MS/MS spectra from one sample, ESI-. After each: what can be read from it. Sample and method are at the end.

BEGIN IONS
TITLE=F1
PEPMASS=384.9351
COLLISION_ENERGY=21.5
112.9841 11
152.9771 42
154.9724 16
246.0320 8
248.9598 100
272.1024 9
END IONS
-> Reads as inorganic or metal-containing ion. Retention time: 27.0 min.

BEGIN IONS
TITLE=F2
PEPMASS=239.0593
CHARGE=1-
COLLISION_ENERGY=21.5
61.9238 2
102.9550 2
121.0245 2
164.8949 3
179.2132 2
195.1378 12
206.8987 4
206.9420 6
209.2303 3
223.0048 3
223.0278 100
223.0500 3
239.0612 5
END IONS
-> Candidate ion formulas, none certain: C8H15O6S- 0.18. Retention time: 26.9 min.

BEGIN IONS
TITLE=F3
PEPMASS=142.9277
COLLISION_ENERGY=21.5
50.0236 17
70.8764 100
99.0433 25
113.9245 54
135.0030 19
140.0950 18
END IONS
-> Reads as inorganic or metal-containing ion. This scan alone may not settle the call. Retention time: 27.0 min.

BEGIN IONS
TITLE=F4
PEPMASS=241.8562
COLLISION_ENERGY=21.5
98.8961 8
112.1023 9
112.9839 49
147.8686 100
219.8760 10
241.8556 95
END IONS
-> Reads as inorganic or metal-containing ion. Retention time: 26.9 min.

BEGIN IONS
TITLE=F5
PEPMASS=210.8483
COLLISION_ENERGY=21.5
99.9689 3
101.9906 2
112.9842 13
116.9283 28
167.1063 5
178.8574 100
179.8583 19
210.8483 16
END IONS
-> Reads as inorganic or metal-containing ion. The spectrum may be mixed. Retention time: 27.0 min.

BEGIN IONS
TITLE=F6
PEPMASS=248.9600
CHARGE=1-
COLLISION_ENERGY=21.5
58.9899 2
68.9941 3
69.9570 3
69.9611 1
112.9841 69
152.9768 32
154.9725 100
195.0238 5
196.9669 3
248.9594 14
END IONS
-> Reads as inorganic or metal-containing ion. Retention time: 27.0 min.

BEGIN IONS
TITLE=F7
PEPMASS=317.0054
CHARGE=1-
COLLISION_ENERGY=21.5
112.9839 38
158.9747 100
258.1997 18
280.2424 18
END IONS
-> Reads as inorganic or metal-containing ion. Retention time: 27.0 min.

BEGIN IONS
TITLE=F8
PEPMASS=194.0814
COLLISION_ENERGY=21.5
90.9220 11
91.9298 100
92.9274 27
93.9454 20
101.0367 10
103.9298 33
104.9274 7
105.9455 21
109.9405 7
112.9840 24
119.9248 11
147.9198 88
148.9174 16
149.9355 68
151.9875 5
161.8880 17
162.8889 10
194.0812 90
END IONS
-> Reads as inorganic or metal-containing ion. The spectrum may be mixed. Retention time: 27.0 min.

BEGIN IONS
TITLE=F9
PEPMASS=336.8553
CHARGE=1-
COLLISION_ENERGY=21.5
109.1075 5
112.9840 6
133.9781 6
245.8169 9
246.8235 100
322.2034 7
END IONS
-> Reads as inorganic or metal-containing ion. Retention time: 27.0 min.

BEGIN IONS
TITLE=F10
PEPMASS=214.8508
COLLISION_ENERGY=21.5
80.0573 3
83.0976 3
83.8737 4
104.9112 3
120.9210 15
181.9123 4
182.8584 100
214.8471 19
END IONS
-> Reads as inorganic or metal-containing ion. This scan alone may not settle the call. The spectrum may be mixed. Retention time: 26.9 min.

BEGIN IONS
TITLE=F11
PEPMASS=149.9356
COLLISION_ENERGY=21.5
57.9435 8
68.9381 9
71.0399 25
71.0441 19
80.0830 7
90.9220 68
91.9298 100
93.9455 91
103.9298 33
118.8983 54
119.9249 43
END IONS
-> Reads as inorganic or metal-containing ion. Retention time: 27.0 min.

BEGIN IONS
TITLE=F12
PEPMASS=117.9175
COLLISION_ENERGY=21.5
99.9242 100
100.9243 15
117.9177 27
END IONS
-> Reads as inorganic or metal-containing ion. This scan alone may not settle the call. The spectrum may be mixed. Retention time: 27.0 min.

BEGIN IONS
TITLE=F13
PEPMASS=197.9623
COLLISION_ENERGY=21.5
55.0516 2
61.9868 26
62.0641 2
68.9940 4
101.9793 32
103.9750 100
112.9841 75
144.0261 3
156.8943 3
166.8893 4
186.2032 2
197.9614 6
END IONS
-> Reads as inorganic or metal-containing ion. Retention time: 27.0 min.

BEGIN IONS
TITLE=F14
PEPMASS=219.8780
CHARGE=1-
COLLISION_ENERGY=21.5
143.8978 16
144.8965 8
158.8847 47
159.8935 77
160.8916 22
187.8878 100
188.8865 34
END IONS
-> Reads as inorganic or metal-containing ion. Retention time: 27.0 min.

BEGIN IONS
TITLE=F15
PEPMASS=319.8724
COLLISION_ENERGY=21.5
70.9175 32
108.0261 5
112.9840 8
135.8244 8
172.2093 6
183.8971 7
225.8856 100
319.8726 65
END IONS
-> Reads as inorganic or metal-containing ion. Retention time: 27.0 min.

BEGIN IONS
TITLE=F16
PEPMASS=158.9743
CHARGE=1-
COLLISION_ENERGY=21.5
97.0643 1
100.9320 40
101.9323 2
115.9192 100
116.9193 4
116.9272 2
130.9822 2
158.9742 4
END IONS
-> Reads as inorganic or metal-containing ion. Retention time: 27.0 min.

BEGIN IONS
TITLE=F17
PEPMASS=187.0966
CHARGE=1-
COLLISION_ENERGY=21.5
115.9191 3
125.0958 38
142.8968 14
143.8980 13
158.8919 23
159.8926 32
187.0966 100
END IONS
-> Reads as inorganic or metal-containing ion. This scan alone may not settle the call. Retention time: 27.0 min.

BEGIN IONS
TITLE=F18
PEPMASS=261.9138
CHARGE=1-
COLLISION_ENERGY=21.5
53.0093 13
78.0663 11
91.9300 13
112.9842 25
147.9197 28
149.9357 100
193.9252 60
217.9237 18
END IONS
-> Reads as inorganic or metal-containing ion. Retention time: 27.0 min.

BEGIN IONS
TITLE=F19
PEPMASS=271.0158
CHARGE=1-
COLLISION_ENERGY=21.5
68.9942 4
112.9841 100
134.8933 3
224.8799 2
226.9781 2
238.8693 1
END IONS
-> Reads as inorganic or metal-containing ion. Retention time: 27.0 min.

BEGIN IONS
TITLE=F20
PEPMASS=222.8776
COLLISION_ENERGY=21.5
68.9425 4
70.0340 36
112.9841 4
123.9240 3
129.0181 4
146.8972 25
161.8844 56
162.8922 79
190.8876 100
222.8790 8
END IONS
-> Reads as inorganic or metal-containing ion. Retention time: 27.0 min.

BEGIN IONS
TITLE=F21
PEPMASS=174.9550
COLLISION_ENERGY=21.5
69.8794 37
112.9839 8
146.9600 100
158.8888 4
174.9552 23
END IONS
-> Reads as inorganic or metal-containing ion. Retention time: 27.0 min.

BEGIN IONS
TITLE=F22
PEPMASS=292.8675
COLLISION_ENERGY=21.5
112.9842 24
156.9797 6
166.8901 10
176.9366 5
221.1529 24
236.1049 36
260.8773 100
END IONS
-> Reads as inorganic or metal-containing ion. Retention time: 27.0 min.

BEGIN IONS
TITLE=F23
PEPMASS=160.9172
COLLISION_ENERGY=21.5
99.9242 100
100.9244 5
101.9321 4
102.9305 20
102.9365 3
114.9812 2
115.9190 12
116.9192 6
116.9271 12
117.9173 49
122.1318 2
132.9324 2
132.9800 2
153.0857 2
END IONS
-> Reads as inorganic or metal-containing ion. The spectrum may be mixed. Retention time: 27.0 min.

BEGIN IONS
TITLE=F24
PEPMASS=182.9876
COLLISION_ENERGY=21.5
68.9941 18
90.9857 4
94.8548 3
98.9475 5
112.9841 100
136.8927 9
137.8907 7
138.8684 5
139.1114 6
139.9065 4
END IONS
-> Reads as inorganic or metal-containing ion. Retention time: 27.0 min.

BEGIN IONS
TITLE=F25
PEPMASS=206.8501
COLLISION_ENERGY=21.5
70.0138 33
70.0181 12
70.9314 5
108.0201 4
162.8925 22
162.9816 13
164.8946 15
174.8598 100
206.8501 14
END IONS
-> Reads as inorganic or metal-containing ion. The spectrum may be mixed. Retention time: 27.0 min.

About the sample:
Organism or sample type: Solanum lycopersicum
MS platform: Thermo Q Exactive Plus Orbitrap
Sample: extract: isopropanol/chloroform/methanol lipid extraction; treatment: control (no waterlogging); strain: Moneymaker; method: C30 reversed phase, negative mode; material: roots; chromatography: Reversed phase; Thermo Accucore C30 (150 x 2.1mm,2.6um)
Project: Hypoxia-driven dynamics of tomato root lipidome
